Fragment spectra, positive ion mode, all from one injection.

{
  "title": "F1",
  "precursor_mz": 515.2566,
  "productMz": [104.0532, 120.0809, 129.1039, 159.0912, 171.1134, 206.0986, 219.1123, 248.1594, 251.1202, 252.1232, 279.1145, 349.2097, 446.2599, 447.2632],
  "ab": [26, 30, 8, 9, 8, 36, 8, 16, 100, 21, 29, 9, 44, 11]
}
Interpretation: Low-mass fragments fit 159.0912 C10H11N2+, 120.0809 C8H10N+. tR 3.8 min.

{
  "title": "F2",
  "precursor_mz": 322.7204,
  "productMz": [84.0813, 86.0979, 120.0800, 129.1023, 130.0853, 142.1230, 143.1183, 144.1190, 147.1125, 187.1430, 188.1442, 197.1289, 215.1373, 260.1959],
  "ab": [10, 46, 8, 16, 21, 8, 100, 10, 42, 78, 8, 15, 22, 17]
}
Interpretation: Low-mass fragments fit 120.0800 C8H10N+, 84.0813 C5H10N+. tR 3.8 min.

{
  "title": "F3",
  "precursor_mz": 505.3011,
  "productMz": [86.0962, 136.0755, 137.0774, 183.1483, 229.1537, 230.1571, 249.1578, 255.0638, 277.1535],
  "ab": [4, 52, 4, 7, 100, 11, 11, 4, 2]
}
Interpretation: [M+H]+ of C26H40N4O6; a weak lead is CCC(C)C(NC(=O)C1CCCN1C(=O)C(NC(=O)C(N)Cc1ccc(O)cc1)C(C)CC)C(=O)O or something close to it. Class: Polypeptides. Confidence 0.53. tR 3.8 min.
Possible structures for C26H40N4O6 [M+H]+ (probability): CCC(C)C(NC(=O)C1CCCN1C(=O)C(NC(=O)C(N)Cc1ccc(O)cc1)C(C)CC)C(=O)O, p=38% | CCC(C)C(NC(=O)C1CCCN1C(=O)C(CC(C)C)NC(=O)C(N)Cc1ccc(O)cc1)C(=O)O (in silico), p=3% | CCC(C)C(NC(=O)C(N)Cc1ccc(O)cc1)C(=O)N1CCCC1C(=O)NC(CC(C)C)C(=O)O (in silico), p=3% | not listed, p=56%
Annotated peaks: 136.0755 C8H10NO+ | 183.1483 C10H19N2O+ | 229.1537 C11H21N2O3+

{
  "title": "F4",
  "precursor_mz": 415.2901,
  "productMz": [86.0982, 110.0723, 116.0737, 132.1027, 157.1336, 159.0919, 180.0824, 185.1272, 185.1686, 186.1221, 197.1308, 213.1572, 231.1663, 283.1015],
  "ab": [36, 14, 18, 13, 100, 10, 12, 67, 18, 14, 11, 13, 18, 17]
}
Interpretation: Best ion formula, uncertain: C20H39N4O5+. tR 3.8 min.

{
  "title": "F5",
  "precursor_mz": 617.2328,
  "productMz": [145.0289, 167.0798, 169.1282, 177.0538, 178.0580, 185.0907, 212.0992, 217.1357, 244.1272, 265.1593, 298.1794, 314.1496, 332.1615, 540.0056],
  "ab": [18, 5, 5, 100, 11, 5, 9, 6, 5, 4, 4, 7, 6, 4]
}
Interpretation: Best ion formula, uncertain: C30H37N2O12+. A better scan would help confirm this. Confidence 0.89. tR 3.8 min.
Annotated peaks: 145.0289 C9H5O2+ | 177.0538 C10H9O3+ | 298.1794 C19H24NO2+

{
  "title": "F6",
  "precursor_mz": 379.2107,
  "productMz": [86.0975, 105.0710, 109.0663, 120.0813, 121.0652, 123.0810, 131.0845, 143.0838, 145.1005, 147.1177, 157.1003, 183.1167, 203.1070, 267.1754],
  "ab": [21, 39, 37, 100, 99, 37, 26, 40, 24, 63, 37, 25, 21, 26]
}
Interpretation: Low-mass fragments fit 157.1003 C12H13+, 145.1005 C11H13+, 131.0845 C10H11+, 123.0810 C8H11O+, 121.0652 C8H9O+, 120.0813 C8H10N+. tR 3.9 min.

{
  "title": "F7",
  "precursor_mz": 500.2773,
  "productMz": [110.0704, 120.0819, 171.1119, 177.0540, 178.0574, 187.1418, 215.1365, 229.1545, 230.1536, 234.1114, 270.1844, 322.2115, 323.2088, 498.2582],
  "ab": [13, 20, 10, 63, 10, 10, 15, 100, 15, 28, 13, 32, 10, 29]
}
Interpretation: Low-mass fragments fit 110.0704 C5H8N3+. tR 3.9 min.

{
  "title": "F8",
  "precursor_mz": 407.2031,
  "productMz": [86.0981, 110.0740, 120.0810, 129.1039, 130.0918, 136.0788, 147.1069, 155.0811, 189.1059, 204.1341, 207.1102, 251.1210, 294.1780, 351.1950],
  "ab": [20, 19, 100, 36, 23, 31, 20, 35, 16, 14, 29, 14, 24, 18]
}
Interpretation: Low-mass fragments fit 120.0810 C8H10N+. tR 4.0 min.

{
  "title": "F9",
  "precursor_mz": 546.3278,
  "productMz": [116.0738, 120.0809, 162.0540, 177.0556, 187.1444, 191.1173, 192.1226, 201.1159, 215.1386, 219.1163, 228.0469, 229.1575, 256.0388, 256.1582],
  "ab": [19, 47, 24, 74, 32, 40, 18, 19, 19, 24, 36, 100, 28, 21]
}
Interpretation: Ion C28H44N5O6+, likely [M+H]+ of C28H43N5O6; structure open. A better scan would help confirm this. Confidence 0.71. tR 4.0 min.
Annotated peaks: 120.0809 C8H10N+ | 162.0540 C9H8NO2+ | 187.1444 C9H19N2O2+ | 191.1173 C11H15N2O+ | 215.1386 C10H19N2O3+ | 219.1163 C17H15+ | 229.1575 C16H21O+ | 256.1582 C16H20N2O+•

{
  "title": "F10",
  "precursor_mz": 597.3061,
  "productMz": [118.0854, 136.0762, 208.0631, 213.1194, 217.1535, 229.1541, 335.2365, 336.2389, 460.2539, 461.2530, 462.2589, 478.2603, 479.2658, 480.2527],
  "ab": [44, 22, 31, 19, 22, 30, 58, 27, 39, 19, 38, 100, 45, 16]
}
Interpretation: Low-mass fragments fit 136.0762 C8H10NO+, 118.0854 C5H12NO2+. tR 4.1 min.

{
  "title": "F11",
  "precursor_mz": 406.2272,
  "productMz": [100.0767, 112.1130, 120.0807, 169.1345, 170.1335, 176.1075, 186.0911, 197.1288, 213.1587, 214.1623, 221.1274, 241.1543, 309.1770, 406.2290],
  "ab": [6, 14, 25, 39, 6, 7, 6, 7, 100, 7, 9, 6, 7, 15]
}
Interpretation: Low-mass fragments fit 120.0807 C8H10N+. tR 4.1 min.

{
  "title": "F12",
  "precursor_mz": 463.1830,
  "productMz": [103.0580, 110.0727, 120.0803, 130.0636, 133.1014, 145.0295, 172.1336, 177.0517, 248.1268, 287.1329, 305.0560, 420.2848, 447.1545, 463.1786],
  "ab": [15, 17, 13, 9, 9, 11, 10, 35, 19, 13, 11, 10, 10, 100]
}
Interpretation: Low-mass fragments fit 172.1336 C9H18NO2+, 133.1014 C10H13+, 120.0803 C8H10N+. tR 4.4 min.

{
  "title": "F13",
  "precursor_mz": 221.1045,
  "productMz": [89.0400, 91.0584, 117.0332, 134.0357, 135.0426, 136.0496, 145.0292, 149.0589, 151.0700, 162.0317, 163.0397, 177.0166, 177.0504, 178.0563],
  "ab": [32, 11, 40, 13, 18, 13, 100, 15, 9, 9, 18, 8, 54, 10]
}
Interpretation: Probably not a sample metabolite as such: calcium adduct ion, CaC6H19N3O3+. Confidence 0.62. tR 4.4 min.

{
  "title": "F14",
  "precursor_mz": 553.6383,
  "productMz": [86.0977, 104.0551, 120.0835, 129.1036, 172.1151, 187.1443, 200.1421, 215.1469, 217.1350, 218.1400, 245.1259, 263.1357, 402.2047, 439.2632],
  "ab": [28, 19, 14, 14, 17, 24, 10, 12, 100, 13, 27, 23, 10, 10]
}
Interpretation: No confident match or formula. tR 4.6 min.

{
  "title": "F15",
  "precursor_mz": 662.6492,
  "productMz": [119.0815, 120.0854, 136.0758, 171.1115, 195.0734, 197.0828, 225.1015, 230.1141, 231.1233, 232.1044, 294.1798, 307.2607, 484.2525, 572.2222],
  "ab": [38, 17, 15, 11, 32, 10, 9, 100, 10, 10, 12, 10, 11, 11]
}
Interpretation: Low-mass fragments fit 136.0758 C8H10NO+, 119.0815 C4H11N2O2+. tR 4.8 min.

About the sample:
Sample origin: Mus musculus
Mass spectrometer: maXis
Preparation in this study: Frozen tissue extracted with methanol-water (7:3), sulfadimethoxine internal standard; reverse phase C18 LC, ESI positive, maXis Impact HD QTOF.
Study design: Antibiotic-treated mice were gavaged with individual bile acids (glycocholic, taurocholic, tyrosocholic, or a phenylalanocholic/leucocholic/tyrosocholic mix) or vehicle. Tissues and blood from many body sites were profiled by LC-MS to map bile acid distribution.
This injection: method: C18 reverse phase, ESI positive, maXis Impact HD; background: antibiotic treated (ampicillin, vancomycin, neomycin, metronidazole); material: caecum; extract: methanol-water (7:3); health: healthy; treatment: gavage of phenylalanocholic, leucocholic and tyrosocholic acid mix
Data set: Antibiotic Mice All Tissue
